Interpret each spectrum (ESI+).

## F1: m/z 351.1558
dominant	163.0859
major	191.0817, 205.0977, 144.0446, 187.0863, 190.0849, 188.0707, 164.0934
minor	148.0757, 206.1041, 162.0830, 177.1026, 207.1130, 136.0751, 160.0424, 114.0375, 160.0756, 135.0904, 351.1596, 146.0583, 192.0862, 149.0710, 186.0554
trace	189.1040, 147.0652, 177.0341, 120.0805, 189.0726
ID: Mass differences fit C6H10O4 to 205.0977, C8H13NO5 to 148.0757. Small ions: 135.0904 C8H11N2+, 120.0805 C8H10N+. No confident formula. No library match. Retention 3.5 min.

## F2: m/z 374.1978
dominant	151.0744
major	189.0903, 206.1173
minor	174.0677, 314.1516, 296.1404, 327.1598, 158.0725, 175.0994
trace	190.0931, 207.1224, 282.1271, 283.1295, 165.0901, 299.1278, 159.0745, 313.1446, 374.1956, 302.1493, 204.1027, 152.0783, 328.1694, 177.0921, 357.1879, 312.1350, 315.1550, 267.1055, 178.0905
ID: C21H28NO5+; most likely C21H27NO5 as [M+H]+. No structure assigned. Likely class: Isoquinolines and derivatives. Retention 3.5 min.
Chance of each structure for C21H27NO5 [M+H]+: COc1ccc(CC2c3cc(OC)c(OC)cc3CC[N+]2(C)[O-])cc1OC (in silico) 0.18; other 0.82
Peak formulas, by exact mass: 151.0744 = C9H11O2+; 158.0725 = C11H10O+•; 165.0901 = C10H13O2+; 189.0903 = C12H13O2+; 206.1173 = C12H16NO2+; 283.1295 = C18H19O3+; 296.1404 = C19H20O3+•; 374.1956 = C21H28NO5+ (precursor)

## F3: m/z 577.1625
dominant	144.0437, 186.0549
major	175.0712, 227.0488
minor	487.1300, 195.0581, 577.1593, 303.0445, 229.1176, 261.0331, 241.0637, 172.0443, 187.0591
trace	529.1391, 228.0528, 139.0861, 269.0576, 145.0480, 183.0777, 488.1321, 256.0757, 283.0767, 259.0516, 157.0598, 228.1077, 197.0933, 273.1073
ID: Small ions: 139.0861 C7H11N2O+. Candidate ion formulas, none certain: C19H34N2O16P+ (score 0.29, explains 95%); C30H29N2O8S+ (score 0.18, explains 100%). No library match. Retention 3.6 min.

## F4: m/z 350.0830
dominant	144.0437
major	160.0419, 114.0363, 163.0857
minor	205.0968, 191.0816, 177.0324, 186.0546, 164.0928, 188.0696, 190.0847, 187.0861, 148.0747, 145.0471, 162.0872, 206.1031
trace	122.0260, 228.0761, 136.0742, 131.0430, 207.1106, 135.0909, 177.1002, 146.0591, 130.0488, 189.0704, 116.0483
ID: Small ions: 135.0909 C8H11N2+. Candidate ion formulas, none certain: C12H20N3O5S2+ (score 0.12, explains 97%). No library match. Retention 3.6 min.

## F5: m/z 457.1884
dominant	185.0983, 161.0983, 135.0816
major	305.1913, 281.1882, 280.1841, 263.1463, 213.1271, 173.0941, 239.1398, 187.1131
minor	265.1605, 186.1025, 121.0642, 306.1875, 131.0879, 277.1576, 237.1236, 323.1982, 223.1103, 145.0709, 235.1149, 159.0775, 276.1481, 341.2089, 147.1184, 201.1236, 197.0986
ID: Candidate ion formulas, none certain: C23H29N4O4S+ (score 0.10, explains 100%). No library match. Retention 4.0 min.

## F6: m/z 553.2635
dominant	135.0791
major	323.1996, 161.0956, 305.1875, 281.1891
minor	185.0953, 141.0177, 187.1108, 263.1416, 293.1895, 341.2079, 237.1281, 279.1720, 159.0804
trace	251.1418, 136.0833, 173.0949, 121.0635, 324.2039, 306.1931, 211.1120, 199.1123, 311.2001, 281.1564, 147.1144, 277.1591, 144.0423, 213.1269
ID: C28H41O11+; most likely C28H40O11 as [M+H]+. No structure assigned. Likely class: Steroids and steroid derivatives. Retention 4.0 min.
Chance of each structure for C28H40O11 [M+H]+: CC1CC2C(C(O)CC3(C)C2CCC3(O)C(O)COC2OC(C(=O)O)C(O)C(O)C2O)C2(C)C=CC(=O)C=C12 (in silico) 0.16; other 0.84
Peak formulas, by exact mass: 121.0635 = C8H9O+; 135.0791 = C9H11O+; 141.0177 = C6H5O4+; 159.0804 = C11H11O+; 161.0956 = C11H13O+; 173.0949 = C12H13O+; 185.0953 = C13H13O+; 187.1108 = C13H15O+; 213.1269 = C15H17O+; 251.1418 = C18H19O+; 263.1416 = C19H19O+; 279.1720 = C20H23O+; 281.1564 = C12H25O7+; 281.1891 = C20H25O+; 293.1895 = C21H25O+; 311.2001 = C21H27O2+; 323.1996 = C22H27O2+; 341.2079 = C22H29O3+

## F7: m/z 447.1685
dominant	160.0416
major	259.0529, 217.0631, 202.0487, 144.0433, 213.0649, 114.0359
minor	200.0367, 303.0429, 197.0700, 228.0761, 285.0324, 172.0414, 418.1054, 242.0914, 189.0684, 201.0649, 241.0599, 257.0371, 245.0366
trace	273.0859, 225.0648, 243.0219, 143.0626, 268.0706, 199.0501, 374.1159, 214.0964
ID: Candidate ion formulas, none certain: C21H27N4O5S+ (score 0.15, explains 96%). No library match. Retention 4.4 min.

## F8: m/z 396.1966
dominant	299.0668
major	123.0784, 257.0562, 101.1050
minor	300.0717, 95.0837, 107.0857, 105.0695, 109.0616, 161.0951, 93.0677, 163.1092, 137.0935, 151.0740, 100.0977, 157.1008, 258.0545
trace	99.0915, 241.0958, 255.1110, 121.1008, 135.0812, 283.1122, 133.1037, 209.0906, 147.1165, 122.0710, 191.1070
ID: Small ions: 157.1008 C12H13+, 147.1165 C11H15+, 121.1008 C9H13+, 107.0857 C8H11+, 105.0695 C8H9+, 99.0915 C5H11N2+. No confident formula. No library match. Retention 4.4 min.

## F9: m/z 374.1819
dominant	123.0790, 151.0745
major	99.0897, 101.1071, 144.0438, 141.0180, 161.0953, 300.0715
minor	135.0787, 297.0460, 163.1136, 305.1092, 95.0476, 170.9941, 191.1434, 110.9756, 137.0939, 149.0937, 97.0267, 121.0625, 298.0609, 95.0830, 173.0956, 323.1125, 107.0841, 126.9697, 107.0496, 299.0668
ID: Small ions: 141.0180 C6H5O4+, 107.0496 C7H7O+, 101.1071 C5H13N2+. No confident formula. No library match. Retention 4.5 min.

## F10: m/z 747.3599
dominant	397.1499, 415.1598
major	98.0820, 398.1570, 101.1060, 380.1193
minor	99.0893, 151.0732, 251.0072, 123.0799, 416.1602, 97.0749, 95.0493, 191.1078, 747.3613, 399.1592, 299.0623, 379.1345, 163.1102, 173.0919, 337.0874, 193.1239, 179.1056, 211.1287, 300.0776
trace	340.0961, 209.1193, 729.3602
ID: Small ions: 101.1060 C5H13N2+, 97.0749 C5H9N2+, 95.0493 C6H7O+. No confident formula. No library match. Retention 4.5 min.

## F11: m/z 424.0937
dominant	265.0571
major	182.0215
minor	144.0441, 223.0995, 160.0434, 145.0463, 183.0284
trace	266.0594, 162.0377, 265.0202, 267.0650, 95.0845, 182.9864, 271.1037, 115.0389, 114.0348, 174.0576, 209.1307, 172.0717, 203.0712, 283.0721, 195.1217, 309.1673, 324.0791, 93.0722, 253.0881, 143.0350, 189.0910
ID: [M+Na]+ of C19H19N3O5S; a weak lead is oxacillin, Cc1onc(-c2ccccc2)c1C(=O)NC1C(=O)N2C1SC(C)(C)C2C(=O)O or something close to it. Retention 4.6 min.
Chance of each structure for C19H19N3O5S [M+Na]+: oxacillin, Cc1onc(-c2ccccc2)c1C(=O)NC1C(=O)N2C1SC(C)(C)C2C(=O)O 0.58; other 0.42
Peak formulas, by exact mass: 95.0845 = C7H11+; 114.0348 = C3H9NNaS+; 115.0389 = C5H7O3+; 145.0463 = C4H10NaO4+; 162.0377 = C5H8NO5+; 174.0576 = C7H12NO2S+; 183.0284 = C8H7O5+; 189.0910 = C12H13O2+; 209.1307 = C16H17+; 253.0881 = C13H17O3S+; 265.0571 = C13H10N2NaO3+; 271.1037 = C13H16N2NaO3+; 324.0791 = C17H14N3O2S+

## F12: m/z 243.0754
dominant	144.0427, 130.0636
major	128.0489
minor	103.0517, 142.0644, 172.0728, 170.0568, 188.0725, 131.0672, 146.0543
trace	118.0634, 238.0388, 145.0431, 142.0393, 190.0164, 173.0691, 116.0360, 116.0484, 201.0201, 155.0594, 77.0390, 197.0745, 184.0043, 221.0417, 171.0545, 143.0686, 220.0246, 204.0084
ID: C13H11N2O3+; most likely C13H10N2O3 as [M+H]+. No structure assigned. Retention 4.7 min.
Peak formulas, by exact mass: 77.0390 = C6H5+; 116.0484 = C8H6N+; 118.0634 = C8H8N+; 128.0489 = C9H6N+; 130.0636 = C9H8N+; 142.0644 = C10H8N+; 144.0427 = C9H6NO+; 155.0594 = C10H7N2+; 171.0545 = C10H7N2O+; 173.0691 = C10H9N2O+

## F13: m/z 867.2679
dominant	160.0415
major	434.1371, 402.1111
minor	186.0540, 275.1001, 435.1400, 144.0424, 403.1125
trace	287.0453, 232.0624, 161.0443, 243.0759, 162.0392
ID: Tentative composition C40H47N6O12S2+. Another ion of the same compound would help confirm this. Retention 4.7 min.
Peak formulas, by exact mass: 160.0415 = C6H10NO2S+; 243.0759 = C13H11N2O3+

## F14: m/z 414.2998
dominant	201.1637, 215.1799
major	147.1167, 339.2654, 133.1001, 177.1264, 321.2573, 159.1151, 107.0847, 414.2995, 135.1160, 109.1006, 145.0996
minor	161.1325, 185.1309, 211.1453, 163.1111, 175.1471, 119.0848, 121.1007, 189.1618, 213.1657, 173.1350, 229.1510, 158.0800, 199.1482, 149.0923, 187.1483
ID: Likely Glycoursodeoxycholic acid, CC(CCC(=O)NCC(=O)O)C1CCC2C3C(O)CC4CC(O)CCC4(C)C3CCC12C (C26H43NO5, [M+H-2H2O]+). Likely class: Steroids and steroid derivatives. Retention 4.8 min.
Chance of each structure for C26H43NO5 [M+H-2H2O]+: Glycoursodeoxycholic acid, CC(CCC(=O)NCC(=O)O)C1CCC2C3C(O)CC4CC(O)CCC4(C)C3CCC12C 0.82; Glycohyodeoxycholic acid, CC(CCC(=O)NCC(=O)O)C1CCC2C3CC(O)C4CC(O)CCC4(C)C3CCC12C 0.05; glycodeoxycholic acid, CC(CCC(=O)NCC(=O)O)C1CCC2C3CCC4CC(O)CCC4(C)C3CC(O)C12C 0.03; other 0.10
Peak formulas, by exact mass: 107.0847 = C8H11+; 109.1006 = C8H13+; 119.0848 = C9H11+; 121.1007 = C9H13+; 133.1001 = C10H13+; 135.1160 = C10H15+; 145.0996 = C11H13+; 147.1167 = C11H15+; 158.0800 = C7H12NO3+ from *C(C)CCC(=O)NCC(=O)O; 159.1151 = C12H15+; 161.1325 = C12H17+; 163.1111 = C11H15O+; 175.1471 = C13H19+; 177.1264 = C12H17O+; 185.1309 = C14H17+; 189.1618 = C14H21+; 199.1482 = C15H19+; 201.1637 = C15H21+; 211.1453 = C16H19+; 321.2573 = C24H33+; 339.2654 = C24H35O+; 414.2995 = C26H40NO3+ (precursor)

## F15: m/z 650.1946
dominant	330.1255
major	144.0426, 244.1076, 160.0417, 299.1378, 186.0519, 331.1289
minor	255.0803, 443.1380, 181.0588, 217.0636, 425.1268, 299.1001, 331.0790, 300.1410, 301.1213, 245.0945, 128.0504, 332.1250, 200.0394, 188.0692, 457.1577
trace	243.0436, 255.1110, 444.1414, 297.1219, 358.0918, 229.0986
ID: Tentative composition C32H32N3O12+. Retention 4.9 min.
Peak formulas, by exact mass: 144.0426 = C9H6NO+; 181.0588 = C8H9N2O3+; 186.0519 = C8H10O5+•; 188.0692 = C11H10NO2+; 200.0394 = C4H10NO8+; 217.0636 = C16H9O+; 229.0986 = C18H13+; 245.0945 = C18H13O+; 255.1110 = C15H15N2O2+; 297.1219 = C17H17N2O3+; 299.1001 = C16H15N2O4+; 299.1378 = C17H19N2O3+; 331.0790 = C17H15O7+; 332.1250 = C21H18NO3+; 425.1268 = C29H17N2O2+; 443.1380 = C29H19N2O3+; 457.1577 = C23H25N2O8+

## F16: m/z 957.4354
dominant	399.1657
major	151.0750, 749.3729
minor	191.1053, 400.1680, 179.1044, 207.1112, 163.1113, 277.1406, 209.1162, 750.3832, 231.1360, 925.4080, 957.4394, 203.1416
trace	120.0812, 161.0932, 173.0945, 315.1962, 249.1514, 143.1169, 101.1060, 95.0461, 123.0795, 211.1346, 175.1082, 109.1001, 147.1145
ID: C47H65N4O17+; most likely C47H64N4O17 as [M+H]+. No structure assigned. Retention 4.9 min.
Chance of each structure for C47H64N4O17 [M+H]+: COC1C=COC2(C)Oc3c(C)c(O)c4c(O)c(c(C=NN5CCN(C)CC5)c(O)c4c3C2=O)NC(=O)C(C)=CC=CC(C)C(O)C(C)C(O)C(C)C(OC2OC(C(=O)O)C(O)C(O)C2O)C1C (in silico) 0.12; other 0.88
Peak formulas, by exact mass: 101.1060 = C5H13N2+; 109.1001 = C8H13+; 123.0795 = C8H11O+; 143.1169 = C7H15N2O+; 151.0750 = C9H11O2+; 163.1113 = C11H15O+; 173.0945 = C12H13O+; 191.1053 = C12H15O2+; 203.1416 = C14H19O+; 207.1112 = C11H15N2O2+; 209.1162 = C12H17O3+; 231.1360 = C15H19O2+; 277.1406 = C16H21O4+; 925.4080 = C46H61N4O16+

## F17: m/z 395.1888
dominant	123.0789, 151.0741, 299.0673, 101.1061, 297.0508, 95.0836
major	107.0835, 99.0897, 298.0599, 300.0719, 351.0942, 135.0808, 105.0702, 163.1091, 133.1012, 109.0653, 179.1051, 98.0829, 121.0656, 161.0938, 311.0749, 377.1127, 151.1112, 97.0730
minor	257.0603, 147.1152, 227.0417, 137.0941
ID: Small ions: 151.1112 C10H15O+, 147.1152 C11H15+, 133.1012 C10H13+, 105.0702 C8H9+, 101.1061 C5H13N2+. No confident formula. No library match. Retention 5.0 min.

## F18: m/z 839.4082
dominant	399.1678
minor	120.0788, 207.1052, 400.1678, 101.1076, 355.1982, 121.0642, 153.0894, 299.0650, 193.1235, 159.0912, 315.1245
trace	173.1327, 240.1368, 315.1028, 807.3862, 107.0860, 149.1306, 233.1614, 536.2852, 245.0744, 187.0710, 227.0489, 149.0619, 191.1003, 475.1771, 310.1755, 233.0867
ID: Small ions: 107.0860 C8H11+, 101.1076 C5H13N2+. No confident formula. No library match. Retention 5.0 min.

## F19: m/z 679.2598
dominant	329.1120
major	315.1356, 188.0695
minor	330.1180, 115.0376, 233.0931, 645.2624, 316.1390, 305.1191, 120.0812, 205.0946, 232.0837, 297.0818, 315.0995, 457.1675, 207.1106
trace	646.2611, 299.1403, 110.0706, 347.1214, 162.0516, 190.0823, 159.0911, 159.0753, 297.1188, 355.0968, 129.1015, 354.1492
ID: Small ions: 159.0753 C6H11N2O3+, 115.0376 C5H7O3+. No confident formula. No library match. Retention 5.1 min.

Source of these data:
Sample origin: Homo sapiens
Mass spectrometer: maXis
Material: plasma
Title: S aureus infection biomarkers
